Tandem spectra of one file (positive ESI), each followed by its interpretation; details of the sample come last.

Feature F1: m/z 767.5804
135.1169[5] "C10H15+"; 215.1796[6] "C16H23+"; 309.2574[14] "C23H33+"; 337.2514[8] "C24H33O+"; 339.2667[13] "C24H35O+"; 355.2630[41] "C24H35O2+"; 356.2670[10]; 357.2789[100] "C24H37O2+"; 358.2814[26]; 359.2848[7]; 373.2734[33] "C24H37O3+"; 374.2772[11]; 375.2871[6] "C24H39O3+"; 391.2824[10] "C24H39O4+"
-> Tentatively CC(CCC(=O)OC1CCC2(C)C(C1)CC(O)C1C2CCC2(C)C(C(C)CCC(=O)O)CCC12)C1CCC2C3C(O)CC4CC(O)CCC4(C)C3CCC12C or a related isomer (C48H78O7, [M+H]+). Eluted at 2.9 min.
Candidates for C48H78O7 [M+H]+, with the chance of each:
  CC(CCC(=O)OC1CCC2(C)C(CCC3C2CC(O)C2(C)C(C(C)CCC(=O)O)CCC32)C1)C1CCC2C3CCC4CC(O)CCC4(C)C3CC(O)C12C (0.10)
  CC(CCC(=O)OC1CCC2(C)C(C1)CC(O)C1C2CCC2(C)C(C(C)CCC(=O)O)CCC12)C1CCC2C3C(O)CC4CC(O)CCC4(C)C3CCC12C (0.10)
  CC(CCC(=O)O)C1CCC2C3C(O)CC4CC(OC(=O)CCC(C)C5CCC6C7CCC8CC(O)CCC8(C)C7CC(O)C56C)CCC4(C)C3CCC12C (0.04)
  CC(CCC(=O)OC1CCC2(C)C(CCC3C2CC(O)C2(C)C(C(C)CCC(=O)O)CCC32)C1)C1CCC2C3C(O)CC4CC(O)CCC4(C)C3CCC12C (0.03)
  something else (0.73)

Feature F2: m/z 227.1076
91.0544[29] "C7H7+"; 121.0678[26]; 152.0630[37]; 165.0698[100] "C13H9+ loss of C2H6O2"; 166.0764[59]; 167.0842[32]; 176.0625[24]; 177.0697[24] "C14H9+ loss of CH6O2"; 178.0785[30]; 179.0833[20]; 194.0748[66]; 195.0794[26]; 197.0620[19] "C13H9O2+ loss of C2H6"; 211.0752[37] "C14H11O2+ loss of CH4"
-> [M+H]+ of C15H14O2; best candidate, uncertain: Pinosylvin methyl ether, COc1cc(O)cc(C=Cc2ccccc2)c1. Eluted at 3.1 min.
Candidates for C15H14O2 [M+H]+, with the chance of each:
  Pinosylvin methyl ether, COc1cc(O)cc(C=Cc2ccccc2)c1 (0.62)
  5-methoxy-2-[(E)-2-phenylethenyl]phenol, COc1ccc(C=Cc2ccccc2)c(O)c1 (0.06)
  something else (0.32)

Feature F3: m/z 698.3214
180.1020[4] "C10H14NO2+"; 283.1432[4]; 301.1548[9]; 303.1698[4]; 408.1584[5]; 410.1738[4]; 450.1695[100]; 451.1736[29]; 452.1688[10]; 573.2371[22]; 574.2421[18]; 575.2453[9]; 576.2535[5]; 698.3204[53] "precursor"
-> C35H48N5O8S+; most likely C35H47N5O8S as [M+H]+. No structure assigned. Eluted at 2.2 min.
Candidates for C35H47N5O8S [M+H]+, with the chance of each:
  C=CC1=C(C)C(Cc2[nH]c(Cc3[nH]c(CC4NC(=O)C(CC)=C4C)c(C)c3CCC(=O)O)c(CCC(=O)NCCS(=O)(=O)O)c2C)NC1=O (in silico) (0.15)
  something else (0.85)

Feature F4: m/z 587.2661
136.0807[7]; 169.0971[10] "C8H13N2O2+"; 187.1084[100] "C8H15N2O3+"; 188.1127[8]; 213.0881[12]; 231.0993[12]; 241.0809[20]; 259.0932[34]; 284.1266[7]; 312.1192[23] "C13H18N3O6+"; 330.1294[25]; 331.1309[9]; 401.1599[11]; 558.0175[14]
-> C24H39N6O11+; most likely C24H38N6O11 as [M+H]+. No structure assigned. Eluted at 0.8 min.
Candidates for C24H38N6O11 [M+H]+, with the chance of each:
  CC(NC(=O)C1CCCN1C(=O)C(C)NC(=O)C(C)NC(=O)C(CCC(=O)O)NC(=O)C(N)CCC(=O)O)C(=O)O (in silico) (0.20)
  something else (0.80)

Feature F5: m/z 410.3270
135.1177[18] "C10H15+"; 147.1175[21] "C11H15+"; 149.1330[17] "C11H17+"; 161.1334[17] "C12H17+"; 163.1487[18] "C12H19+"; 175.1489[14] "C13H19+"; 215.1805[21] "C16H23+"; 221.1536[20] "C14H21O2+"; 247.1707[23]; 261.1857[16]; 337.2523[27]; 355.2629[37]; 357.2785[100] "C24H37O2+ loss of 2 H2O + NH3"; 358.2819[23]
-> Ion formula C24H44NO4+; adduct and structure open. Eluted at 3.2 min.
Candidates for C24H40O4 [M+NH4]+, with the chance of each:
  Deoxycholic acid, CC(CCC(=O)O)C1CCC2C3CCC4CC(O)CCC4(C)C3CC(O)C12C (0.07)
  Hyodeoxycholic acid, CC(CCC(=O)O)C1CCC2C3CC(O)C4CC(O)CCC4(C)C3CCC12C (0.05)
  something else (0.88)

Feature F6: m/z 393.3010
107.0854[27] "C8H11+"; 119.0866[23] "C9H11+"; 121.1012[24] "C9H13+"; 133.1015[25] "C10H13+"; 135.1173[24] "C10H15+"; 147.1177[29] "C11H15+"; 149.1338[27] "C11H17+"; 161.1327[23] "C12H17+"; 175.1478[26] "C13H19+"; 215.1805[29] "C16H23+"; 247.1700[28] "C16H23O2+"; 261.1853[22] "C17H25O2+"; 357.2787[100] "C24H37O2+ loss of 2 H2O"; 358.2836[31]
-> Tentatively Deoxycholic acid, CC(CCC(=O)O)C1CCC2C3CCC4CC(O)CCC4(C)C3CC(O)C12C or a related isomer (C24H40O4, [M+H]+). Eluted at 3.2 min.
Candidates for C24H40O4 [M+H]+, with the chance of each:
  Deoxycholic acid, CC(CCC(=O)O)C1CCC2C3CCC4CC(O)CCC4(C)C3CC(O)C12C (0.37)
  Hyodeoxycholic acid, CC(CCC(=O)O)C1CCC2C3CC(O)C4CC(O)CCC4(C)C3CCC12C (0.11)
  ChenoDeoxyCholic acid, CC(CCC(=O)O)C1CCC2C3C(O)CC4CC(O)CCC4(C)C3CCC12C (0.11)
  CC(CCC(=O)O)C1CCC2C3CCC4CC(O)CCC4(C)C3C(O)CC12C (0.04)
  something else (0.37)

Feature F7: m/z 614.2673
126.0222[13] "C2H8NO3S+"; 208.0645[9] "C7H14NO4S+"; 209.1331[4] "C16H17+"; 213.1647[4] "C16H21+"; 227.1432[9] "C16H19O+"; 319.2429[11] "C24H31+"; 337.2527[40] "C24H33O+"; 338.2551[10]; 462.2661[100]; 463.2694[33]; 464.2671[9]; 480.2763[16]; 481.2776[5]; 498.2861[6]
-> Best ion formula, uncertain: C26H48NO11S2+. Another ion of the same compound would help confirm this. Eluted at 2.1 min.

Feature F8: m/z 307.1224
85.0825[6]; 104.0541[6] "C4H10NS+"; 112.0741[6]; 113.0241[16]; 122.0713[100] "C6H8N3+"; 130.0842[9]; 144.0480[53] "C6H10NOS+"; 155.0356[17]; 157.0192[6] "C4H5N4OS+"; 157.0495[8]; 164.0831[40] "C8H10N3O+"; 173.1305[8]; 183.0285[16]; 229.0720[13] "C11H9N4O2+ loss of C3H10S"
-> Best ion formula, uncertain: C14H19N4O2S+. Eluted at 0.7 min.
Candidates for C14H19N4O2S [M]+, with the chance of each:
  CC(=O)OCCc1sc[n+](Cc2cnc(C)nc2N)c1C (0.30)
  something else (0.70)

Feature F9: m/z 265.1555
84.0757[9]; 96.0811[9] "C6H10N+"; 103.0546[22] "C8H7+"; 116.0726[17]; 120.0801[100] "C8H10N+"; 121.0861[15]; 122.0723[17]; 123.0802[9] "C8H11O+"; 129.0689[11] "C10H9+"; 130.0681[15]; 132.0473[15]; 143.1189[10] "C7H15N2O+"; 175.1181[10]; 179.0821[11] "C9H11N2O2+ loss of C5H10O"
-> Tentatively Phenylalanylvaline, CC(C)C(NC(=O)C(N)Cc1ccccc1)C(=O)O or a related isomer (C14H20N2O3, [M+H]+). Eluted at 1.8 min.

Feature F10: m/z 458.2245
86.0965[16] "C5H12N+"; 115.0855[14] "C5H11N2O+"; 136.0748[12] "C8H10NO+"; 138.0554[11] "C7H8NO2+"; 151.0591[14]; 157.1402[14]; 160.0769[11] "C10H10NO+"; 173.0921[29] "C7H13N2O3+"; 180.0917[13]; 187.1091[100] "C8H15N2O3+"; 201.0901[15]; 209.0919[10] "C10H13N2O3+"; 242.1029[17] "C11H16NO5+"; 456.1700[12]
-> Best ion formula, uncertain: C24H32N3O6+. The call may need more than this one scan. Eluted at 0.7 min.

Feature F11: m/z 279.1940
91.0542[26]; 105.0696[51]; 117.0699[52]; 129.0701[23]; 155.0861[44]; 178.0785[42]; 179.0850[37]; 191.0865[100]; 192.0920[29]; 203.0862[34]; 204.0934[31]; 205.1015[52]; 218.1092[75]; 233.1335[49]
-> Unassigned. Eluted at 2.5 min.

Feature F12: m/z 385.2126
107.0845[27] "C8H11+"; 121.0655[50] "C8H9O+"; 133.1027[16] "C10H13+"; 135.1171[16] "C10H15+"; 147.1208[17]; 149.0609[43] "C9H9O2+"; 199.1502[18] "C15H19+"; 208.0961[17] "C11H14NO3+"; 220.1333[100] "C13H18NO2+"; 221.1355[22]; 237.1615[50] "C13H21N2O2+"; 238.1626[17]; 285.1773[17]; 301.1635[17]
-> Best ion formula, uncertain: C22H29N2O4+. Eluted at 2.2 min.

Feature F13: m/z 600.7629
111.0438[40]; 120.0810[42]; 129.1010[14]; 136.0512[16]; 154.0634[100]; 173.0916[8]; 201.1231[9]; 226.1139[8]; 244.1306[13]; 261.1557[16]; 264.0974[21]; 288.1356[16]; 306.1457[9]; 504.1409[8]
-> Low-mass fragments fit 120.0810 C8H10N+. Often a marker: 120.0810 (phenylalanine immonium); isomers are possible. Eluted at 1.7 min.

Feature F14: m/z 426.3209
107.0855[26] "C8H11+"; 135.1168[21] "C10H15+"; 145.1016[19] "C11H13+"; 147.1179[24] "C11H15+"; 159.1164[32] "C12H15+"; 161.1333[20] "C12H17+"; 173.1333[27] "C13H17+"; 185.1328[20] "C14H17+"; 227.1809[18] "C17H23+"; 325.2527[21] "C23H33O+"; 353.2471[65]; 354.2496[18]; 355.2613[100] "C24H35O2+ loss of H9NO3"; 371.2582[59]
-> [M+NH4]+ of C24H40O5; probably cholic acid, CC(CCC(=O)O)C1CCC2C3C(O)CC4CC(O)CCC4(C)C3CC(O)C12C or a near isomer. Eluted at 2.5 min.
Candidates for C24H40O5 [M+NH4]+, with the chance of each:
  cholic acid, CC(CCC(=O)O)C1CCC2C3C(O)CC4CC(O)CCC4(C)C3CC(O)C12C (0.20)
  avicholic acid, CC(CCC(=O)O)C1C(O)CC2C3C(O)CC4CC(O)CCC4(C)C3CCC21C (0.13)
  3alpha,11beta,12beta-Trihydroxy-5beta-cholan-24-oic Acid, CC(CCC(=O)O)C1CCC2C3CCC4CC(O)CCC4(C)C3C(O)C(O)C12C (0.08)
  CC(CCC(=O)O)C1CC(O)C2C3CCC4CC(O)CCC4(C)C3C(O)CC12C (0.07)
  3a,4b,12a-Trihydroxy-5b-cholanoic acid, CC(CCC(=O)O)C1CCC2C3CCC4C(O)C(O)CCC4(C)C3CC(O)C12C (0.06)
  something else (0.46)

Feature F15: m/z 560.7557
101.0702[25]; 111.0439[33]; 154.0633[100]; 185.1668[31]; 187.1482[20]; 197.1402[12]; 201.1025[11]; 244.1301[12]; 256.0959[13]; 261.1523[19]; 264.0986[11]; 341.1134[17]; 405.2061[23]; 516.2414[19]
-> Low-mass fragments fit 101.0702 C4H9N2O+. Eluted at 0.8 min.

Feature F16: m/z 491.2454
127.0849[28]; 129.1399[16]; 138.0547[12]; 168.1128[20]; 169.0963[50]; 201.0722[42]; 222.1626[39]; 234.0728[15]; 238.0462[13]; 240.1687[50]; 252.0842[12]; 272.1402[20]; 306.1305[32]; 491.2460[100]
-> Low-mass fragments fit 129.1399 C7H17N2+. Eluted at 0.6 min.

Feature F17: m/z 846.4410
119.0863[100] "C9H11+"; 120.0896[8]; 129.0554[12] "C6H9O3+"; 135.0807[46] "C9H11O+"; 136.0834[4]; 147.0663[10] "C6H11O4+"; 281.1396[24] "C15H21O5+"; 295.1146[5] "C22H15O+"; 355.2610[4] "C24H35O2+"; 415.2112[56] "C24H31O6+"; 415.3217[5] "C27H43O3+"; 416.2153[12]; 437.1939[25]; 438.1971[6]
-> Best ion formula, uncertain: C48H64NO12+. Another ion of the same compound would help confirm this. Eluted at 3.1 min.

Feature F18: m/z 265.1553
84.0792[10]; 103.0551[16] "C8H7+"; 116.0707[9] "C5H10NO2+"; 120.0809[100] "C8H10N+"; 121.0847[13]; 122.0713[9]; 129.1040[11]; 130.0669[9] "C9H8N+"; 132.0468[16]; 157.0756[11]; 158.0603[18]; 166.0879[13] "C9H12NO2+ loss of C5H9NO"; 175.1188[13]; 193.1037[12]
-> C14H21N2O3+; most likely C14H20N2O3 as [M+H]+. No structure assigned. Class: Carboxylic acids and derivatives. Eluted at 1.8 min.

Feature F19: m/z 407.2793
105.0709[25] "C8H9+"; 133.1013[42] "C10H13+"; 135.1166[34] "C10H15+"; 145.1017[40] "C11H13+"; 147.1176[56] "C11H15+"; 159.1176[85] "C12H15+"; 161.1324[50] "C12H17+"; 173.1324[32] "C13H17+"; 185.1333[35] "C14H17+"; 199.1490[49] "C15H19+"; 213.1641[54] "C16H21+"; 353.2451[56]; 355.2624[100]; 371.2577[26] "C24H35O3+ loss of 2 H2O"
-> Ion formula C24H39O5+; adduct and structure open. Eluted at 2.5 min.

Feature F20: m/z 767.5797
133.1013[8] "C10H13+"; 135.1174[9] "C10H15+"; 149.1358[8]; 175.1519[9]; 201.1666[13]; 215.1807[9] "C16H23+"; 275.2022[9] "C18H27O2+"; 339.2719[8] "C24H35O+"; 355.2610[16] "C24H35O2+"; 357.2790[100] "C24H37O2+"; 358.2831[30]; 359.2857[7]; 375.2085[10] "C29H27+"; 437.1922[15]
-> Tentatively CC(CCC(=O)OC1CCC2(C)C(C1)CC(O)C1C2CCC2(C)C(C(C)CCC(=O)O)CCC12)C1CCC2C3C(O)CC4CC(O)CCC4(C)C3CCC12C or a related isomer (C48H78O7, [M+H]+). Eluted at 3.1 min.

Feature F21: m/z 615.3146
146.0580[10] "C7H9NNaO+"; 148.0743[5] "C7H11NNaO+"; 202.0846[71] "C10H13NNaO2+"; 203.0890[8]; 281.1635[9]; 313.1526[100]; 314.1559[24]; 315.1666[14]; 325.1527[40]; 326.1555[12]; 327.1677[5]; 462.2678[4]; 490.2280[5] "C29H32NO6+"; 615.3107[17] "precursor"
-> [M+Na]+ of C33H44N4O6; best candidate, uncertain: Urobilinogen, CCC1=C(C)C(Cc2[nH]c(Cc3[nH]c(CC4NC(=O)C(C)=C4CC)c(C)c3CCC(=O)O)c(CCC(=O)O)c2C)NC1=O. Class: Tetrapyrroles and derivatives. Eluted at 2.8 min.
Candidates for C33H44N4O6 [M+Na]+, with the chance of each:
  Urobilinogen, CCC1=C(C)C(Cc2[nH]c(Cc3[nH]c(CC4NC(=O)C(C)=C4CC)c(C)c3CCC(=O)O)c(CCC(=O)O)c2C)NC1=O (0.56)
  CCC1=C(C)C(Cc2[nH]c(Cc3[nH]c(CC4NC(=O)C(CC)=C4C)c(C)c3CCC(=O)O)c(CCC(=O)O)c2C)NC1=O (0.16)
  something else (0.28)

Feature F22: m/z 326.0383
120.0804[22] "C8H10N+"; 232.0291[33] "C9H6N5OS+ loss of C2H6O2S"; 233.0361[86]; 246.0454[100] "C10H8N5OS+ loss of CH4O2S"; 252.0034[20]; 260.0237[34] "C10H6N5O2S+ loss of CH6OS"; 261.0312[66]; 262.0390[20] "C10H8N5O2S+ loss of CH4OS"; 264.0002[23] "C9H6N5OS2+ loss of C2H6O2"; 265.0097[23]; 279.9962[84] "C9H6N5O2S2+ loss of C2H6O"; 295.0192[32]; 308.0261[28] "C11H10N5O2S2+ loss of H2O"; 326.0335[33]
-> Likely Urothion, CSc1c(C(O)CO)sc2nc3nc(N)[nH]c(=O)c3nc12 (C11H11N5O3S2, [M+H]+). Eluted at 1.6 min.
Candidates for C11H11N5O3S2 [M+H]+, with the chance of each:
  Urothion, CSc1c(C(O)CO)sc2nc3nc(N)[nH]c(=O)c3nc12 (0.77)
  something else (0.23)

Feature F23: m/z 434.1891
127.0868[18] "C6H11N2O+"; 159.0599[11] "C6H11N2OS+"; 169.0981[62] "C8H13N2O2+"; 201.0701[50]; 235.0578[9]; 240.1718[10] "C12H22N3O2+"; 257.1983[14] "C12H25N4O2+"; 272.1421[12]; 306.1326[14] "C12H24N3O2S2+"; 323.1572[21]; 374.1671[10] "C15H28N5O2S2+ loss of C2H4O2"; 392.1781[21] "C15H30N5O3S2+ loss of C2H2O"; 416.1776[13] "C17H30N5O3S2+ loss of H2O"; 434.1872[100] "precursor"
-> C17H32N5O4S2+; most likely C17H31N5O4S2 as [M+H]+. No structure assigned. Eluted at 0.7 min.

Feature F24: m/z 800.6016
337.2527[21] "C24H33O+"; 338.2551[6]; 339.2684[10] "C24H35O+"; 355.2633[83] "C24H35O2+"; 356.2656[23]; 357.2783[100] "C24H37O2+"; 358.2828[25]; 373.2740[72] "C24H37O3+"; 374.2774[16]; 375.2876[10] "C24H39O3+"; 408.3107[69] "C24H42NO4+"; 409.3132[16]; 410.3241[14] "C24H44NO4+"; 413.2656[26]
-> Best ion formula, uncertain: C48H82NO8+. Eluted at 3.3 min.

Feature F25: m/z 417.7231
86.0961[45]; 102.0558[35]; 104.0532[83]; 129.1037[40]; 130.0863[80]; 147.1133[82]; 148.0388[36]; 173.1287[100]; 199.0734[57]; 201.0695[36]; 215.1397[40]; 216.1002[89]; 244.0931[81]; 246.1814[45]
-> Low-mass fragments fit 129.1037 C6H13N2O+, 102.0558 C4H8NO2+, 86.0961 C5H12N+. Often a marker: 86.0961 (leucine or isoleucine immonium); isomers are possible. Eluted at 1.9 min.

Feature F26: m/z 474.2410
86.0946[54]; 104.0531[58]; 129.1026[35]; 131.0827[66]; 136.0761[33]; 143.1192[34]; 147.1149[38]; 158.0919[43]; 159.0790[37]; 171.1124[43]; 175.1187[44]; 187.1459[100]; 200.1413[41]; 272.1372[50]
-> Low-mass fragments fit 143.1192 C7H15N2O+. Eluted at 1.8 min.

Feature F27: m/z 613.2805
126.0227[10] "C2H8NO3S+"; 208.0645[10] "C7H14NO4S+"; 209.1312[5]; 213.1631[5] "C16H21+"; 227.1436[14] "C16H19O+"; 319.2409[12]; 337.2523[48]; 338.2549[14]; 462.2661[100]; 463.2685[28]; 464.2694[8]; 480.2771[21]; 481.2785[5]; 498.2873[5]
-> Tentatively 3-Sulfocholyltaurine, CC(CCC(=O)NCCS(=O)(=O)O)C1CCC2C3C(O)CC4CC(OS(=O)(=O)O)CCC4(C)C3CC(O)C12C or a related isomer (C26H45NO10S2, [M+NH4]+). Class: Steroids and steroid derivatives. Eluted at 2.1 min.
Candidates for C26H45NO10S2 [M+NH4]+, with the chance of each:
  3-Sulfocholyltaurine, CC(CCC(=O)NCCS(=O)(=O)O)C1CCC2C3C(O)CC4CC(OS(=O)(=O)O)CCC4(C)C3CC(O)C12C (0.28)
  CC(CCC(=O)NCCS(=O)(=O)O)C1CCC2C3C(OS(=O)(=O)O)CC4CC(O)CCC4(C)C3CC(O)C12C (0.14)
  CC(CCC(=O)NCCS(=O)(=O)O)C1CCC2C3C(O)CC4CC(O)CCC4(C)C3CC(OS(=O)(=O)O)C12C (in silico) (0.03)
  something else (0.55)

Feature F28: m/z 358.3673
91.0526[1]; 97.1024[2] "C7H13+"; 131.0850[1]; 135.1208[1]; 163.1122[1]; 184.2070[9] "C12H26N+"; 185.1316[1]; 185.2108[1]; 200.2016[4] "C12H26NO+"; 202.2157[13] "C12H28NO+"; 203.2187[3]; 258.1505[1]; 356.3520[13]; 358.3669[100] "precursor"
-> Best ion formula, uncertain: C22H48NO2+. Eluted at 2.4 min.

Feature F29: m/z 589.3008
180.1023[14] "C10H14NO2+"; 299.1385[24]; 343.1641[29]; 346.1903[17] "C22H24N3O+"; 348.2066[28] "C22H26N3O+"; 392.1966[23] "C23H26N3O3+"; 405.2014[13] "C21H29N2O6+"; 406.2119[23] "C24H28N3O3+"; 421.2340[26] "C22H33N2O6+"; 464.2176[100] "C26H30N3O5+"; 465.2228[83]; 466.2307[75] "C26H32N3O5+"; 467.2354[17]; 589.2990[21] "precursor"
-> C33H41N4O6+; most likely C33H40N4O6 as [M+H]+. No structure assigned. Class: Tetrapyrroles and derivatives. Eluted at 2.4 min.
Candidates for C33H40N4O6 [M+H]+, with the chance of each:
  CC=C1C(=CC2=NC(=Cc3[nH]c(CC4NC(=O)C(CC)=C4C)c(C)c3CCC(=O)O)C(CCC(=O)O)=C2C)NC(=O)C1C (in silico) (0.13)
  something else (0.87)

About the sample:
Source: Mus musculus
Acquired on: impact
Study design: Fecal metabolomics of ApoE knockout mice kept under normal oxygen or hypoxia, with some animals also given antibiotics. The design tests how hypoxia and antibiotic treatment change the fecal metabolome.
Material: feces
Genotype: ApoE knockout
Data set: ApoE-Knockout Mice Hypoxia Antibiotics
